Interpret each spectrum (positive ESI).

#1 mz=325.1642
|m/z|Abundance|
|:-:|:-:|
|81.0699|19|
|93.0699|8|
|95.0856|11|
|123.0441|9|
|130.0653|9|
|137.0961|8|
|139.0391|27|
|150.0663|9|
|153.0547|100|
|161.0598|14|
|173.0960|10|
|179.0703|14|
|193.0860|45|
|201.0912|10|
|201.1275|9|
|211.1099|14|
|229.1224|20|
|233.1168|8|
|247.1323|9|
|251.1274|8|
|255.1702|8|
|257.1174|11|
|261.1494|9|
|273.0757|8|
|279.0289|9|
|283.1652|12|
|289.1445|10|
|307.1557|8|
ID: Assigned ions: 229.1224 C15H17O2+, 193.0860 C11H13O3+, 153.0547 C8H9O3+, 139.0391 C7H7O3+. Ion C17H25O6+, likely [M+H]+ of C17H24O6; structure open. (p = 0.83). RT 250 s.

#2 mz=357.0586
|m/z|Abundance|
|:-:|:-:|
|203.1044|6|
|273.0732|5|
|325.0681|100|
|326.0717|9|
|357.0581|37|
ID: Ion formula probably C16H14NaO8+. RT 252 s.

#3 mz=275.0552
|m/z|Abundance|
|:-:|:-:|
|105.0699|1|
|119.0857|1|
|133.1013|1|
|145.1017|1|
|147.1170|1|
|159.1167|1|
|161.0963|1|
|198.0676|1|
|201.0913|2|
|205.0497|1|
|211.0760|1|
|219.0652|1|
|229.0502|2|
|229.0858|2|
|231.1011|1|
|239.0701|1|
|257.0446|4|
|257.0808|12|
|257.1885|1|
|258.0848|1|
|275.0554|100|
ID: Mass differences fit H2O to 257.0446, CH2O2 to 229.0502. Main product ions: 257.0446 C14H9O5+, 229.0502 C13H9O4+, 205.0497 C11H9O4+. Ion formula probably C14H11O6+. RT 320 s.

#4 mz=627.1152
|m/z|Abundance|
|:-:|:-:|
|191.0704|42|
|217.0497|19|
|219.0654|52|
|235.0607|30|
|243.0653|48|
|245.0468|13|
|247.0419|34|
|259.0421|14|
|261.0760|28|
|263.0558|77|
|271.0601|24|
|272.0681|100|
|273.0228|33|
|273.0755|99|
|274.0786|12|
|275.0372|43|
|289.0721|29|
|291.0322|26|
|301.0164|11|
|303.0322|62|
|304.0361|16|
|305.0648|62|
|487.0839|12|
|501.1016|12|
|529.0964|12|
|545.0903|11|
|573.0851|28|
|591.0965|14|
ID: Mass differences fit 3 H2O to 573.0851. Ion formula probably C30H27O13S+. Another ion of the same compound would help confirm this. (p = 0.54). RT 317 s.

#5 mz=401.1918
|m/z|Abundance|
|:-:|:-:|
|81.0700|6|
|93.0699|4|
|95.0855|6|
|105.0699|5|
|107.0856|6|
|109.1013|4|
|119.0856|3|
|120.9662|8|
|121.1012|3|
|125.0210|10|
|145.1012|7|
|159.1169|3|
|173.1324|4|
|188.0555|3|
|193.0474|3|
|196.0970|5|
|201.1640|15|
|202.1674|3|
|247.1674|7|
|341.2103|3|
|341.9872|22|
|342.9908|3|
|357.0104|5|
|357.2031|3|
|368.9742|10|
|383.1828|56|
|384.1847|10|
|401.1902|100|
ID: Small ions: 145.1012 C11H13+, 107.0856 C8H11+, 105.0699 C8H9+, 95.0855 C7H11+, 81.0700 C6H9+. Formula: undetermined. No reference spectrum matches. RT 325 s.

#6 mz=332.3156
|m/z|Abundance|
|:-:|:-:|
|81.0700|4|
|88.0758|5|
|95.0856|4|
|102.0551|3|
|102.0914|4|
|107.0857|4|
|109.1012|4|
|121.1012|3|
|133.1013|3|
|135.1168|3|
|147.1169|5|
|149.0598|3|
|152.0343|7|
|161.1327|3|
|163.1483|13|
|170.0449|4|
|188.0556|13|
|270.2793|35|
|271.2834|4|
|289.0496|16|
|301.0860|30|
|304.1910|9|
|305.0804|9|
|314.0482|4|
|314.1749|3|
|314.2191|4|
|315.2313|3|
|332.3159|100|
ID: Ion formula probably C19H42NO3+. A better scan would help confirm this. RT 338 s.

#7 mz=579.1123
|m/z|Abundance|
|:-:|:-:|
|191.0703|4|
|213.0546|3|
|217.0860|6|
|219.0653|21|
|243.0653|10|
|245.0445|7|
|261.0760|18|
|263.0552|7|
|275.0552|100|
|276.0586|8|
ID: Candidate ion formulas, none certain: C24H24ClN4O11+ 0.10. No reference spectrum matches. RT 356 s.

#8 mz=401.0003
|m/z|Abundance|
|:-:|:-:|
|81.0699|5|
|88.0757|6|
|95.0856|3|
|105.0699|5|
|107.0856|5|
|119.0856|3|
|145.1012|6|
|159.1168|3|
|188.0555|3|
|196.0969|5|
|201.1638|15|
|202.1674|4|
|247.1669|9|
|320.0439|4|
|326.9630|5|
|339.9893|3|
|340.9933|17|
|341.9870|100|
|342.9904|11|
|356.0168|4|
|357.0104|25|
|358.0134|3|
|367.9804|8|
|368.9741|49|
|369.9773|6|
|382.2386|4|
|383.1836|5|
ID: Mass differences fit CH4O to 368.9741, CO2 to 357.0104. Small ions: 145.1012 C11H13+, 88.0757 C4H10NO+. Formula: undetermined. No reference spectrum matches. RT 330 s.

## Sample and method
Species: Alternaria
Acquired on: Q Exactive
Preparation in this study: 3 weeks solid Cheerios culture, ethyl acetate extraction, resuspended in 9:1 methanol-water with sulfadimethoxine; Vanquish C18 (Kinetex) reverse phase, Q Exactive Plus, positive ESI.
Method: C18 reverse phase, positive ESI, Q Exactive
Material: fungal culture extract
Extract: ethyl acetate
Time: 3 weeks
Project: Chemical and Genetic Fungal Diversity
MassIVE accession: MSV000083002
